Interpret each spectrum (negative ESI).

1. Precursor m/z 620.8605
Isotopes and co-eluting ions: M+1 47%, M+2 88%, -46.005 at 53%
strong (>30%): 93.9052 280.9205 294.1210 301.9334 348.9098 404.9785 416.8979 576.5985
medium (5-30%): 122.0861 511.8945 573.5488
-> Reads as inorganic or metal-containing ion. RT 5.6 min. CE 25.

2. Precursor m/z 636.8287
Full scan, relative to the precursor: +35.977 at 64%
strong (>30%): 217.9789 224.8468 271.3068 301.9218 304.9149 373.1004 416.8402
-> Reads as inorganic or metal-containing ion. RT 5.6 min. CE 25.

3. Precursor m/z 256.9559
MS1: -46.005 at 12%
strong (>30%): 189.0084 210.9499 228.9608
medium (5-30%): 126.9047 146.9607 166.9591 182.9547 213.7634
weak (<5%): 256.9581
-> Reads as inorganic or metal-containing ion. RT 5.6 min. CE 25.

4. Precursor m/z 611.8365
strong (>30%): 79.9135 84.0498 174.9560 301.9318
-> Reads as inorganic or metal-containing ion. RT 5.6 min. CE 25.

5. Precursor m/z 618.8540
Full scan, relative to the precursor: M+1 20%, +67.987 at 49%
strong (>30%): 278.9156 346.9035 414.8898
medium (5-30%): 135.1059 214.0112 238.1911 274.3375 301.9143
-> Reads as inorganic or metal-containing ion. RT 5.6 min. CE 25.

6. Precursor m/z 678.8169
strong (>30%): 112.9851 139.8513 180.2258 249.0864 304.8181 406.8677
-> Reads as inorganic or metal-containing ion. RT 5.6 min. CE 25.

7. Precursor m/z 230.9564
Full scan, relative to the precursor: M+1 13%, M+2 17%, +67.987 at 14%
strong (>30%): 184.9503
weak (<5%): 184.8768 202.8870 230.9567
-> Reads as inorganic or metal-containing ion. RT 5.6 min. CE 25.

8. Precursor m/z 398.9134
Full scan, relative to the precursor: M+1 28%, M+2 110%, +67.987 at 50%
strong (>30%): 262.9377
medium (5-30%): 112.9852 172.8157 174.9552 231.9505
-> Reads as inorganic or metal-containing ion. RT 5.6 min. CE 25.

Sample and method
Source: Homo sapiens
Instrument: ABI Sciex 6600 TripleTOF
Material: Cultured cells
Genotype: wild type
Strain: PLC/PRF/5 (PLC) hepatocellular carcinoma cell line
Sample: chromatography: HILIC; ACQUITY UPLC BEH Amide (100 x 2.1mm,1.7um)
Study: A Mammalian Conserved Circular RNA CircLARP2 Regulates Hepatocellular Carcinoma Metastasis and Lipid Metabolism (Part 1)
